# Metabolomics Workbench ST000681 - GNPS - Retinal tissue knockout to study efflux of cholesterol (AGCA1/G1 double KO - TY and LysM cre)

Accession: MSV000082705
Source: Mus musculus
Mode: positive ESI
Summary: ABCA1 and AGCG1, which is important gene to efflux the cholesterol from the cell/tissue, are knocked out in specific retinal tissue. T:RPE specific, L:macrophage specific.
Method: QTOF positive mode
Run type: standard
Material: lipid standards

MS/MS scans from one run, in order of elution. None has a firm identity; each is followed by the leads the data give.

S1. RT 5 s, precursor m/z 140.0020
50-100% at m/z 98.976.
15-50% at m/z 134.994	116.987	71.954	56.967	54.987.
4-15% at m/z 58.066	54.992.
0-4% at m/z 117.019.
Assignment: Reads as inorganic or metal-containing ion.

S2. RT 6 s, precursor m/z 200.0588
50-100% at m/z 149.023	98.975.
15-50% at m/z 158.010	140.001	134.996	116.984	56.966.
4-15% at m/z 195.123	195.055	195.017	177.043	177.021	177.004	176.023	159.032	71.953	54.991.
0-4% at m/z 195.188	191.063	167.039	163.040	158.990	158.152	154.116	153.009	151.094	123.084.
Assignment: Probably not a sample metabolite as such: calcium adduct ion, CaC7H14NO3+. A better scan would help confirm this.

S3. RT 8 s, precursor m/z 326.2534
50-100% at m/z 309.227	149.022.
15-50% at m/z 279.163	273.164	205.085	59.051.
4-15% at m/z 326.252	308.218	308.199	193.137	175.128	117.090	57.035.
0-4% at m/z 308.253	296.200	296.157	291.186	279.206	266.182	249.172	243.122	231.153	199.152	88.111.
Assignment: Ion formula probably C15H36NO6+. This spectrum alone may not be enough to confirm it.

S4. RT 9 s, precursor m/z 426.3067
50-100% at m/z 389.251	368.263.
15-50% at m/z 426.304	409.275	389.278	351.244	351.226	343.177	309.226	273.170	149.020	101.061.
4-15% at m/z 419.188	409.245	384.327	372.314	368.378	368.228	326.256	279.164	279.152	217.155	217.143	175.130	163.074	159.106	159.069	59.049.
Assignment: Low-mass fragments fit 101.061 C5H9O2+, 59.049 C3H7O+.

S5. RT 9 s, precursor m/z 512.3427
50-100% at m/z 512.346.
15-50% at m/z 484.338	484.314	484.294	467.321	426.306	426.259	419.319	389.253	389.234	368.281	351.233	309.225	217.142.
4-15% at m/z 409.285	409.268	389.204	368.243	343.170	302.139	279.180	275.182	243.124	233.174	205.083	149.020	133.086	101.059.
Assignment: Losses from the precursor: CH3NO to 467.321.

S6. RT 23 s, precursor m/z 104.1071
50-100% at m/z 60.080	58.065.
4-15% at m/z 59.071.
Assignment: Losses from the precursor: C2H6O to 58.065. Ranked ion formulas (unconfirmed): C5H14NO+ (80% of fragment height). Assuming C5H14NO+: main product ions: 60.080 C3H10N+, 58.065 C3H8N+.

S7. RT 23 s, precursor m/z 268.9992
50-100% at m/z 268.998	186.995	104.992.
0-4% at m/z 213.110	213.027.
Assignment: Probably not a sample metabolite as such: salt cluster ion, C6H9O6Na4+. A better scan would help confirm this.

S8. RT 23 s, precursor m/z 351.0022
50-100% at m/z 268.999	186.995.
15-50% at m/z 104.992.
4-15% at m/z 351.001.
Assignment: Probably not a sample metabolite as such: salt cluster ion, C8H12O8Na5+.

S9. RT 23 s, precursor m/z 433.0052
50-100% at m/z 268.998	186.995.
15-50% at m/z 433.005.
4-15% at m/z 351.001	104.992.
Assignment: Probably not a sample metabolite as such: salt cluster ion, C10H15O10Na6+.

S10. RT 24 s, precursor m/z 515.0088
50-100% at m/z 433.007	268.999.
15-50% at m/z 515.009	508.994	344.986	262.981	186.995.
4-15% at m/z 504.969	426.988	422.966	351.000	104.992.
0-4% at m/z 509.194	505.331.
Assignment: Probably not a sample metabolite as such: salt cluster ion, C12H18O12Na7+. A better scan would help confirm this.

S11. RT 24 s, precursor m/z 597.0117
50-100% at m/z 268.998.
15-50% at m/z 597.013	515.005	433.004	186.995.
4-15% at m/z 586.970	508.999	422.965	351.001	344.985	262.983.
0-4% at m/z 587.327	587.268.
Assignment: Probably not a sample metabolite as such: salt cluster ion, C14H21O14Na8+.

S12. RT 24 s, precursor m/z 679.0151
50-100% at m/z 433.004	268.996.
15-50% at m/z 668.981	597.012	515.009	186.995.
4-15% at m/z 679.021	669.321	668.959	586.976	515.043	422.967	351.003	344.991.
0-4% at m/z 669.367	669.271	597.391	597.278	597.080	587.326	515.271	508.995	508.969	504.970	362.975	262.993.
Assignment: Probably not a sample metabolite as such: salt cluster ion, C16H24O16Na9+.

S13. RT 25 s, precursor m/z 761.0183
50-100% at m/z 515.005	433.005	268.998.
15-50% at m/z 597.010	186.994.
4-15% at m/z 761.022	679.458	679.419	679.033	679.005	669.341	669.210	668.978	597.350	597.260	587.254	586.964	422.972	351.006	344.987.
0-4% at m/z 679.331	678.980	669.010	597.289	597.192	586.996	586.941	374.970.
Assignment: Probably not a sample metabolite as such: salt cluster ion, C18H27O18Na10+.

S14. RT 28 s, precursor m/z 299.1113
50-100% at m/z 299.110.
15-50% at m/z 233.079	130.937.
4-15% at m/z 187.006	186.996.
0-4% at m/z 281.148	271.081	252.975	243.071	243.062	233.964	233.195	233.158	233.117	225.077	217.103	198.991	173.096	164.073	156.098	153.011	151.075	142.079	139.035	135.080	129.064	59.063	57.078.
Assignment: Tentatively Triethyl citrate, CCOC(=O)CC(O)(CC(=O)OCC)C(=O)OCC (C12H20O7, [M+Na]+).

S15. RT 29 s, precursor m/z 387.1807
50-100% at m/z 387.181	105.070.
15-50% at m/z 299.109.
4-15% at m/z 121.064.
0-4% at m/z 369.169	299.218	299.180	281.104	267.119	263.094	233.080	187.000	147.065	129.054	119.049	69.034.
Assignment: Tentatively Cc1ccc(C2OC3COC(c4ccc(C)cc4)OC3C(C(O)CO)O2)cc1 (C22H26O6, [M+H]+).
Assigned peaks: 387.181 C22H27O6+ (precursor); 233.080 C13H13O4+; 121.064 C8H9O+; 119.049 C8H7O+; 105.070 C8H9+
Chance of each structure for C22H26O6 [M+H]+: 0.61 Cc1ccc(C2OC3COC(c4ccc(C)cc4)OC3C(C(O)CO)O2)cc1; 0.03 Cc1ccccc1C1OC2COC(c3ccccc3C)OC2C(C(O)CO)O1; 0.36 something else
